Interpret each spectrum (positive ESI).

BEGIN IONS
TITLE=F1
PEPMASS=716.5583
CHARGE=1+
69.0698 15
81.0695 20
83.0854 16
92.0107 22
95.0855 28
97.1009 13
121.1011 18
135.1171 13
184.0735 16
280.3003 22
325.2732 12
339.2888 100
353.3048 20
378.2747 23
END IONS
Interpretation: Likely formula C40H78NO7P ([M+H]+, ion C40H79NO7P+). Class: Glycerophospholipids. Retention time: 21.0 min. Collision energy 30.
Peak formulas, by exact mass: 69.0698 = C5H9+; 81.0695 = C6H9+; 83.0854 = C6H11+; 95.0855 = C7H11+; 97.1009 = C7H13+; 121.1011 = C9H13+; 135.1171 = C10H15+; 184.0735 = C5H15NO4P+; 325.2732 = C20H37O3+; 339.2888 = C21H39O3+; 353.3048 = C22H41O3+; 378.2747 = C19H41NO4P+

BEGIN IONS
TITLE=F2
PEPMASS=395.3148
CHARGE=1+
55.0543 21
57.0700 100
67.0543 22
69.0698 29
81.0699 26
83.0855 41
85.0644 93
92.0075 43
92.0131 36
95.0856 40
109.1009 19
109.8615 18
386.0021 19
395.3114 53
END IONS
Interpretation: Small ions: 109.1009 C8H13+, 95.0856 C7H11+, 85.0644 C5H9O+, 83.0855 C6H11+, 81.0699 C6H9+, 69.0698 C5H9+, 67.0543 C5H7+, 57.0700 C4H9+, 55.0543 C4H7+. Retention time: 21.5 min. Collision energy 30.

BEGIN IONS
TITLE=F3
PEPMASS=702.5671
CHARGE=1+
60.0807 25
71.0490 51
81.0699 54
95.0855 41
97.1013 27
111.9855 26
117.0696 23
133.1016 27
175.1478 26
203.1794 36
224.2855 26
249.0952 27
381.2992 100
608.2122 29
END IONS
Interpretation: Best ion formula, uncertain: C43H76NO6+. A better scan would help confirm this. Retention time: 21.1 min. Collision energy 30.
Peak formulas, by exact mass: 71.0490 = C4H7O+; 81.0699 = C6H9+; 95.0855 = C7H11+; 97.1013 = C7H13+; 117.0696 = C9H9+; 133.1016 = C10H13+; 175.1478 = C13H19+; 203.1794 = C15H23+; 381.2992 = C23H41O4+

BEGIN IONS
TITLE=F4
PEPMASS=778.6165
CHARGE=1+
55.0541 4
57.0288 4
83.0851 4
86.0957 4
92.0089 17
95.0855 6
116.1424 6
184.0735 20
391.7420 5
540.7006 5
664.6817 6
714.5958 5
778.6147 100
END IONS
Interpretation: Small ions: 95.0855 C7H11+, 86.0957 C5H12N+, 83.0851 C6H11+, 55.0541 C4H7+. Retention time: 21.1 min. Collision energy 30.

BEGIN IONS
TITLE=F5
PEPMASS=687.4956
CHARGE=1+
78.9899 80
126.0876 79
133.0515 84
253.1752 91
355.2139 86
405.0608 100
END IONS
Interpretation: Ion formula C40H72KO6+; adduct and structure open. Another ion of the same compound would help confirm this. Some main peaks are unassigned, so the spectrum may be mixed. Retention time: 21.5 min. Collision energy 30.

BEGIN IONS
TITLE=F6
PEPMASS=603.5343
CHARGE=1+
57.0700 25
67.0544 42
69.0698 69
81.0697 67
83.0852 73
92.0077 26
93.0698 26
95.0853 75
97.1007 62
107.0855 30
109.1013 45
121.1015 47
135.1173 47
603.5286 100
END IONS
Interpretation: Formula candidates: C39H71O4+, score 0.89. The first would be C39H70O4 as [M+H]+. Assuming C39H71O4+: fragments: 135.1173 C10H15+, 121.1015 C9H13+, 109.1013 C8H13+, 107.0855 C8H11+, 97.1007 C7H13+, 95.0853 C7H11+, 93.0698 C7H9+, 83.0852 C6H11+, 81.0697 C6H9+, 69.0698 C5H9+, 67.0544 C5H7+, 57.0700 C4H9+. Retention time: 21.6 min. Collision energy 30.

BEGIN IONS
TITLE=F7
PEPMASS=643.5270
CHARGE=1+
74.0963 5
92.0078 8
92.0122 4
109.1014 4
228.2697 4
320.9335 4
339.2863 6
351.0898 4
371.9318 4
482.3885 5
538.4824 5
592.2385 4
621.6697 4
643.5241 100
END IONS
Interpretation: Ion formula C39H72NaO5+; adduct and structure open. Another ion of the same compound would help confirm this. Retention time: 21.5 min. Collision energy 30.

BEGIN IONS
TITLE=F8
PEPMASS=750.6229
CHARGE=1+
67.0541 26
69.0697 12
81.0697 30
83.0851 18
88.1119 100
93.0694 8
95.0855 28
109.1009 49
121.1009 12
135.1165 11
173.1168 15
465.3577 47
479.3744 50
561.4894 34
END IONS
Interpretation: Best ion formula, uncertain: C45H84NO7+. Retention time: 21.0 min. Collision energy 30.
Peak formulas, by exact mass: 67.0541 = C5H7+; 69.0697 = C5H9+; 81.0697 = C6H9+; 83.0851 = C6H11+; 93.0694 = C7H9+; 95.0855 = C7H11+; 109.1009 = C8H13+; 121.1009 = C9H13+; 135.1165 = C10H15+; 173.1168 = C9H17O3+; 465.3577 = C28H49O5+

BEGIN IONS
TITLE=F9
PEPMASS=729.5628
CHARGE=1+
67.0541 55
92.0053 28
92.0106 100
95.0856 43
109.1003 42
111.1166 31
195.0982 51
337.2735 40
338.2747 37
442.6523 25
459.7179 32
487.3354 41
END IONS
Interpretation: Best ion formula, uncertain: C41H79NO7P+. What was isolated is the M+1 isotope of that ion. Retention time: 21.0 min. Collision energy 30.

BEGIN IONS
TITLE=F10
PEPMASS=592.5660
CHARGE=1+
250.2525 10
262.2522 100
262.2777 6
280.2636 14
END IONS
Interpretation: Tentatively the lipid Cer 38:2;O2 (C38H73NO3, [M+H]+). Retention time: 21.2 min. Collision energy 30.
Peak formulas, by exact mass: 250.2525 = C17H32N+; 262.2522 = C18H32N+; 280.2636 = C18H34NO+

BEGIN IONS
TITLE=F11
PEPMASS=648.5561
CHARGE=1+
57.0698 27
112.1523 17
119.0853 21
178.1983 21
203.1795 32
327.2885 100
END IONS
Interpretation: Likely formula C40H70O5 ([M+NH4]+, ion C40H74NO5+). Class: Glycerolipids. Retention time: 21.3 min. Collision energy 30.
Peak formulas, by exact mass: 57.0698 = C4H9+; 119.0853 = C9H11+; 203.1795 = C15H23+; 327.2885 = C20H39O3+

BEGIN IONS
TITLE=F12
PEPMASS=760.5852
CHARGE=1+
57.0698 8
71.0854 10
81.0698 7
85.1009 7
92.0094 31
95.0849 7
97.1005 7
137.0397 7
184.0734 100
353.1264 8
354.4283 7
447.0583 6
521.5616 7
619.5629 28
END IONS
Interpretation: Best ion formula, uncertain: C42H83NO8P+. Class: Glycerophospholipids. Retention time: 21.4 min. Collision energy 30.
Peak formulas, by exact mass: 57.0698 = C4H9+; 71.0854 = C5H11+; 81.0698 = C6H9+; 85.1009 = C6H13+; 95.0849 = C7H11+; 97.1005 = C7H13+; 184.0734 = C5H15NO4P+; 619.5629 = C40H75O4+

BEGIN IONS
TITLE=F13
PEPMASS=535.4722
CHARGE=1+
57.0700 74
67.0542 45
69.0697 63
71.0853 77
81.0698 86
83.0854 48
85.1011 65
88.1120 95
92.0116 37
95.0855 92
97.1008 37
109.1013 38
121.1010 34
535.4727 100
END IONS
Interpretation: Ion formula C34H63O4+; adduct and structure open. Class: Glycerolipids. Retention time: 21.6 min. Collision energy 30.
Peak formulas, by exact mass: 57.0700 = C4H9+; 67.0542 = C5H7+; 69.0697 = C5H9+; 71.0853 = C5H11+; 81.0698 = C6H9+; 83.0854 = C6H11+; 85.1011 = C6H13+; 95.0855 = C7H11+; 97.1008 = C7H13+; 109.1013 = C8H13+; 121.1010 = C9H13+; 535.4727 = precursor

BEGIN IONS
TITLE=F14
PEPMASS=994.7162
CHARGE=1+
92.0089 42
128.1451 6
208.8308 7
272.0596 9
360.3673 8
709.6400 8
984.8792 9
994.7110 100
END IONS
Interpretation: Ion formula C54H101NNaO13+; adduct and structure open. Another ion of the same compound would help confirm this. Retention time: 21.4 min. Collision energy 30.

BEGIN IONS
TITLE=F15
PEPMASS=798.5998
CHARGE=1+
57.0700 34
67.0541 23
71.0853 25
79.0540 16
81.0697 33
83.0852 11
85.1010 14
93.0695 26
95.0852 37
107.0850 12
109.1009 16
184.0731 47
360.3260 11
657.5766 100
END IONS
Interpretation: Ion formula C45H85NO8P+; adduct and structure open. Class: Glycerophospholipids. Retention time: 21.3 min. Collision energy 30.
Peak formulas, by exact mass: 57.0700 = C4H9+; 67.0541 = C5H7+; 71.0853 = C5H11+; 79.0540 = C6H7+; 81.0697 = C6H9+; 83.0852 = C6H11+; 85.1010 = C6H13+; 93.0695 = C7H9+; 95.0852 = C7H11+; 107.0850 = C8H11+; 109.1009 = C8H13+; 184.0731 = C5H15NO4P+; 360.3260 = C24H42NO+

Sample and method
Organism or sample type: Mus musculus
Mass spectrometer: Thermo Q Exactive Orbitrap
This injection: time: 96 h; dose: 100 uM; material: differentiated adipocytes (cultured cells); strain: 3T3-L1; treatment: even-chain fatty acid mix (FA 16:0, FA 16:1(9Z)); genotype: wild type
Data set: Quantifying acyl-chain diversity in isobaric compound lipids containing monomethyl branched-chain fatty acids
